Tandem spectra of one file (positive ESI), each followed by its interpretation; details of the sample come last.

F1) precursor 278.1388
major (over 15%): m/z 278.140 [C15H20NO4+ precursor]
minor (up to 15%): m/z 160.113 [C11H14N+ (C4H6O4 lost)], 163.087, 216.139 [C14H18NO+ (CH2O3 lost)], 218.118 [C13H16NO2+ (C2H4O2 lost)], 232.098 [C13H14NO3+ (C2H6O lost)], 232.134 [C14H18NO2+ (CH2O2 lost)], 234.151, 242.118 [C15H16NO2+ (2 H2O lost)], 250.108 [C13H16NO4+ (C2H4 lost)], 260.093, 260.129 [C15H18NO3+ (H2O lost)], 260.165, 261.125
ID: Ion C15H20NO4+, likely [M+H]+ of C15H19NO4; structure open. Elutes at 44 s.

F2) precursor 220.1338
major (over 15%): m/z 220.134 [C13H18NO2+ precursor]
minor (up to 15%): m/z 83.049 [C5H7O+ (C8H11NO lost)], 84.045 [C4H6NO+ (C9H12O lost)], 85.029 [C4H5O2+ (C9H13N lost)], 88.076 [C4H10NO+ (C9H8O lost)], 110.060 [C6H8NO+ (C7H10O lost)], 111.044 [C6H7O2+ (C7H11N lost)], 120.057 [C8H8O+•], 126.055 [C6H8NO2+ (C7H10 lost)], 128.071 [C6H10NO2+ (C7H8 lost)], 132.102 [C6H14NO2+ (C7H4 lost)], 152.071 [C8H10NO2+ (C5H8 lost)], 170.081, 174.092 [C11H12NO+ (C2H6O lost)], 174.128 [C12H16N+ (CH2O2 lost)], 188.092, 202.087, 202.123 [C13H16NO+ (H2O lost)]
ID: Ion C13H18NO2+, likely [M+H]+ of C13H17NO2; structure open. Elutes at 45 s.

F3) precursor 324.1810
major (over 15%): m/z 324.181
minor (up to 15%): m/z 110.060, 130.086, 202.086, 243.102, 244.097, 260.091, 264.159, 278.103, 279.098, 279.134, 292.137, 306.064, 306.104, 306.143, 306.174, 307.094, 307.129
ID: Tentative composition C17H26NO5+. Another ion of the same compound would help confirm this. Elutes at 46 s.

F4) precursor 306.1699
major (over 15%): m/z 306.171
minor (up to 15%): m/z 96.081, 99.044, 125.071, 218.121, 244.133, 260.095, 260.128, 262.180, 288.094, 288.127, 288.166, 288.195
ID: The ion is C17H24NO4+. This scan alone may not settle the call. Elutes at 46 s.

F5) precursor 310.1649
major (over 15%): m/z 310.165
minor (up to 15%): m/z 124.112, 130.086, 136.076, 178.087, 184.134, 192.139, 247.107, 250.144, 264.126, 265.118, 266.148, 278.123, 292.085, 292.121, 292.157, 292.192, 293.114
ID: The ion is C16H24NO5+. Another ion of the same compound would help confirm this. Elutes at 46 s.

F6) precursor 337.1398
major (over 15%): m/z 319.130 [C16H19N2O5+ (H2O lost)], 337.141 [C16H21N2O6+ precursor]
minor (up to 15%): m/z 110.060 [C6H8NO+], 273.082, 273.122, 275.108, 275.140 [C15H19N2O3+ (CH2O3 lost)], 277.118 [C14H17N2O4+ (C2H4O2 lost)], 291.097, 291.134 [C15H19N2O4+ (CH2O2 lost)], 293.115, 293.147, 301.086, 301.116, 305.113 [C15H17N2O5+ (CH4O lost)], 319.092, 319.166, 320.113 [C16H18NO6+ (NH3 lost)]
ID: Tentative composition C16H21N2O6+. Elutes at 46 s.

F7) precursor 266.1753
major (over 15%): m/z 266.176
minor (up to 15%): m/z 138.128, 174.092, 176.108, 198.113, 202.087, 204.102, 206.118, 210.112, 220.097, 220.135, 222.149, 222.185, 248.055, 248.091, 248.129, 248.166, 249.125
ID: The ion is C15H24NO3+. This scan alone may not settle the call. Elutes at 47 s.

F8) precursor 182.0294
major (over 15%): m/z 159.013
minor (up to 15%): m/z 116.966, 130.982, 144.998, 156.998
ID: Likely inorganic or metal-containing ion. This scan alone may not settle the call. Elutes at 50 s.

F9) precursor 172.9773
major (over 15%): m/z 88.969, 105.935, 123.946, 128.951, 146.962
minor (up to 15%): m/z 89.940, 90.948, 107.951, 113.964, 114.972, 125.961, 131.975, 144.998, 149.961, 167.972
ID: Likely inorganic or metal-containing ion. Elutes at 50 s.

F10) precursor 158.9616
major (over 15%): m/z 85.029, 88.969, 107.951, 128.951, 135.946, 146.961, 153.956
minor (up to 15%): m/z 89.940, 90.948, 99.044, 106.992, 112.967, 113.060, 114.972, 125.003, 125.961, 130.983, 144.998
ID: Likely inorganic or metal-containing ion. Elutes at 51 s.

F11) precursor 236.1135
major (over 15%): m/z 84.045 [C4H6NO+ (C5H12O5 lost)], 126.055 [C6H8NO2+ (C3H10O4 lost)], 138.055 [C7H8NO2+ (C2H10O4 lost)], 144.066 [C6H10NO3+ (C3H8O3 lost)], 168.066 [C8H10NO3+ (CH8O3 lost)], 186.076 [C8H12NO4+ (CH6O2 lost)], 204.087 [C8H14NO5+ (CH4O lost)]
minor (up to 15%): m/z 96.045 [C5H6NO+ (C4H12O5 lost)], 97.029 [C5H5O2+ (C4H13NO4 lost)], 98.060 [C5H8NO+ (C4H10O5 lost)], 109.029 [C6H5O2+ (C3H13NO4 lost)], 127.039 [C6H7O3+ (C3H11NO3 lost)], 218.081, 218.102 [C9H16NO5+ (H2O lost)]
ID: [M+H]+ of C9H17NO6; probably Methyl 2-acetamido-2-deoxy-glucopyranoside, COC1OC(CO)C(O)C(O)C1NC(C)=O or a near isomer. Likely class: Organooxygen compounds. Elutes at 52 s.

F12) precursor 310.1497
major (over 15%): m/z 85.029 [C4H5O2+], 87.045 [C4H7O2+], 97.029 [C5H5O2+], 116.071 [C5H10NO2+ (C7H14O6 lost)], 130.087 [C6H12NO2+ (C6H12O6 lost)], 146.081 [C6H12NO3+ (C6H12O5 lost)], 165.055 [C9H9O3+ (C3H15NO5 lost)], 260.113 [C11H18NO6+ (CH6O2 lost)], 265.118, 266.150, 278.124 [C11H20NO7+ (CH4O lost)], 292.129, 293.114
minor (up to 15%): m/z 84.045 [C4H6NO+], 98.060 [C5H8NO+], 111.044 [C6H7O2+ (C6H17NO6 lost)], 264.126, 293.082
ID: Tentative composition C12H24NO8+. Elutes at 53 s.

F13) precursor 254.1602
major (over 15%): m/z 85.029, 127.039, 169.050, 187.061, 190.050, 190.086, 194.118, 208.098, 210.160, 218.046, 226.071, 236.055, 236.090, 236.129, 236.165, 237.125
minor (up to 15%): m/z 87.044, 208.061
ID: Tentative composition C10H24NO6+. This spectrum alone may not be enough to confirm it. Elutes at 54 s.

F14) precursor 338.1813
major (over 15%): m/z 84.045 [C4H6NO+], 85.029 [C4H5O2+], 88.076 [C4H10NO+], 97.029 [C5H5O2+], 111.044 [C6H7O2+], 118.086 [C5H12NO2+], 144.102 [C7H14NO2+ (C7H14O6 lost)], 160.097 [C7H14NO3+ (C7H14O5 lost)], 174.113 [C8H16NO3+ (C6H12O5 lost)], 211.072, 262.165 [C12H24NO5+ (C2H4O3 lost)], 275.102, 292.085, 293.112, 306.154 [C13H24NO7+ (CH4O lost)], 320.079, 320.121, 321.110
ID: Ion C14H28NO8+, likely [M+H]+ of C14H27NO8; structure open. Likely class: Organooxygen compounds. This scan alone may not settle the call. Elutes at 54 s.

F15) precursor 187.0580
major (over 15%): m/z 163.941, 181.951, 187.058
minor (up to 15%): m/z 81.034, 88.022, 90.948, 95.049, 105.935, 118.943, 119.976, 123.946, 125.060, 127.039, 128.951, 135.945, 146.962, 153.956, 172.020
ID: Ion C6H12NaO5+, likely [M+Na]+ of C6H12O5; structure open. Elutes at 56 s.

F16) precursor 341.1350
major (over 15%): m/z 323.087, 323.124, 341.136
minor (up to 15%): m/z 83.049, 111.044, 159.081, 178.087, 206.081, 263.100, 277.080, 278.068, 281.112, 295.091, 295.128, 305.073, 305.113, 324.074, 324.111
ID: The ion is C15H21N2O7+. Elutes at 58 s.

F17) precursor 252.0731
major (over 15%): m/z 104.107, 136.062 [C5H6N5+ (C4H4O4 lost)], 162.078 [C7H8N5+ (C2H2O4 lost)], 188.057 [C8H6N5O+ (CH2O2 + H2O lost)], 192.052 [C7H6N5O2+ (C2H4O2 lost)], 206.067, 234.113, 252.069
minor (up to 15%): m/z 127.039 [C6H7O3+ (C3H3N5O lost)], 162.092, 176.107, 177.115, 180.102, 192.102, 206.117, 234.040, 234.062 [C9H8N5O3+ (H2O lost)], 234.078
ID: Ion C9H10N5O4+, likely [M+H]+ of C9H9N5O4; structure open. Likely class: Carboxylic acids and derivatives. This scan alone may not settle the call. Elutes at 58 s.
Ranked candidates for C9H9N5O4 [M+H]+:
- 2-(9H-purin-6-ylamino)butanedioic acid, O=C(O)CC(Nc1ncnc2[nH]cnc12)C(=O)O: 49%
- none of these: 51%

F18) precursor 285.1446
major (over 15%): m/z 285.145 [C13H21N2O5+ precursor]
minor (up to 15%): m/z 138.055 [C7H8NO2+ (C6H13NO3 lost)], 138.092 [C8H12NO+ (C5H9NO4 lost)], 178.087 [C10H12NO2+ (C3H9NO3 lost)], 195.114, 197.092 [C9H13N2O3+ (C4H8O2 lost)], 224.116 [C11H16N2O3+•], 225.089, 225.124 [C11H17N2O3+ (piece *N=C1CC(O)(CO)CC(NC=CC)=C1OC)], 226.130, 239.103 [C11H15N2O4+ (C2H6O lost)], 239.140 [C12H19N2O3+ (CH2O2 lost)], 240.087 [C11H14NO5+ (C2H7N lost)], 252.111 [C12H16N2O4+•], 253.118 [C12H17N2O4+ (CH4O lost)], 267.101, 267.133, 270.121 [C12H18N2O5+•]
ID: [M+H]+ of C13H20N2O5, probably Palythene, CC=CNC1=C(OC)C(=NCC(=O)O)CC(O)(CO)C1. Likely class: Carboxylic acids and derivatives. Elutes at 59 s.
Ranked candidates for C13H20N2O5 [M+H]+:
- Palythene, CC=CNC1=C(OC)C(=NCC(=O)O)CC(O)(CO)C1: 76%
- none of these: 24%

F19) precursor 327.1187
major (over 15%): m/z 291.098 [C14H15N2O5+ (2 H2O lost)], 309.108 [C14H17N2O6+ (H2O lost)], 327.119 [C14H19N2O7+ precursor]
minor (up to 15%): m/z 98.984, 175.076 [C11H11O2+ (C3H8N2O5 lost)], 220.097 [C12H14NO3+ (C2H5NO4 lost)], 247.108 [C13H15N2O3+ (CH4O4 lost)], 248.092 [C13H14NO4+ (CH5NO3 lost)], 249.087 [C12H13N2O4+ (C2H6O3 lost)], 253.084, 263.104, 265.118 [C13H17N2O4+ (CH2O3 lost)], 273.087 [C14H13N2O4+ (3 H2O lost)], 281.113 [C13H17N2O5+ (CH2O2 lost)], 292.081, 309.069, 309.145, 310.095
ID: Ion C14H19N2O7+, likely [M+H]+ of C14H18N2O7; structure open. Elutes at 60 s.
Ranked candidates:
- NC1=C(N)C(CC(=O)O)(CC(=O)O)C(CC(=O)O)(CC(=O)O)CC1 as [M+H-H2O]+: 6%
- Humilixanthin, O=C(O)C1=CC(=CC=NC(CCCO)C(=O)O)CC(C(=O)O)N1 as [M+H]+: 4%
- none of these: 90%

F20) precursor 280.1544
major (over 15%): m/z 280.155 [C15H22NO4+ precursor]
minor (up to 15%): m/z 98.060 [C5H8NO+ (C10H14O3 lost)], 118.050 [C4H8NO3+ (C11H14O lost)], 126.055 [C6H8NO2+ (C9H14O2 lost)], 149.024 [C8H5O3+ (C7H17NO lost)], 176.092 [C7H14NO4+ (C8H8 lost)], 194.103, 216.103 [C13H14NO2+ (C2H8O2 lost)], 218.118 [C13H16NO2+ (C2H6O2 lost)], 230.102, 234.113 [C13H16NO3+ (C2H6O lost)], 234.149 [C14H20NO2+ (CH2O2 lost)], 235.108, 236.127, 248.112, 262.072, 262.105, 262.130
ID: Tentative composition C15H22NO4+. This scan alone may not settle the call. Elutes at 61 s.

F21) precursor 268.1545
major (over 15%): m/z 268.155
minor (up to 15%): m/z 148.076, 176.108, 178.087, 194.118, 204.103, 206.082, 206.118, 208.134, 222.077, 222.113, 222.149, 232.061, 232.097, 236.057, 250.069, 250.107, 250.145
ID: The ion is C14H22NO4+. Elutes at 62 s.

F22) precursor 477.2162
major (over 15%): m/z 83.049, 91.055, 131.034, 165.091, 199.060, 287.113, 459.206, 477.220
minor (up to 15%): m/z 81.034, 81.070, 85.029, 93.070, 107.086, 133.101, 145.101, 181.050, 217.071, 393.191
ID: Neutral losses: H2O to 459.206. Candidate ion formulas, none certain: C22H39O7P2+ (100% of fragment height). Top candidate: [M+H]+ of C22H38O7P2. Assuming C22H39O7P2+: fragments: 459.206 C22H37O6P2+, 181.050 C9H9O4+, 165.091 C10H13O2+, 145.101 C11H13+, 133.101 C10H13+, 131.034 C5H7O4+, 107.086 C8H11+, 93.070 C7H9+, 91.055 C7H7+, 85.029 C4H5O2+, 83.049 C5H7O+, 81.070 C6H9+, 81.034 C5H5O+. Elutes at 63 s.

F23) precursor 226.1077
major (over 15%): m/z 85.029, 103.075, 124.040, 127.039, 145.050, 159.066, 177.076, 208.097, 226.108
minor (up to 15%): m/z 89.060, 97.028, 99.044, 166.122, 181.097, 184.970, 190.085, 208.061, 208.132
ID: Neutral losses: H2O to 208.097. Candidate ion formulas, none certain: C11H16NO4+ (66% of fragment height). Top candidate: [M+H]+ of C11H15NO4. Assuming C11H16NO4+: main product ions: 208.097 C11H14NO3+, 159.066 C7H11O4+, 145.050 C6H9O4+, 127.039 C6H7O3+, 124.040 C6H6NO2+, 103.075 C5H11O2+, 99.044 C5H7O2+, 97.028 C5H5O2+, 89.060 C4H9O2+, 85.029 C4H5O2+. Elutes at 64 s.

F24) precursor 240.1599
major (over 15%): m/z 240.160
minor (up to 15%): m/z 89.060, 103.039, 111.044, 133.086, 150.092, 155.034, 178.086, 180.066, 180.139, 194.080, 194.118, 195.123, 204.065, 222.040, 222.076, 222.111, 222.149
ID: Tentative composition C13H22NO3+. This scan alone may not settle the call. Elutes at 65 s.

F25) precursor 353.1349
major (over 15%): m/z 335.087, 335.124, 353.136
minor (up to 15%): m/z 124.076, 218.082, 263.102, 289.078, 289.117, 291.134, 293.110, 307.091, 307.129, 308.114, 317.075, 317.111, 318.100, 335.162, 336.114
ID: Tentative composition C16H21N2O7+. Elutes at 67 s.

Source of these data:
Source given for the study: environmental samples
Instrument: Q-Exactive
Preparation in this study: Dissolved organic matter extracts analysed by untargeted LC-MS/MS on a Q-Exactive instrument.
Method: Q-Exactive LC-MS/MS
Material: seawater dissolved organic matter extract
Dataset: DOM Scripps Pier - 02162016
Repository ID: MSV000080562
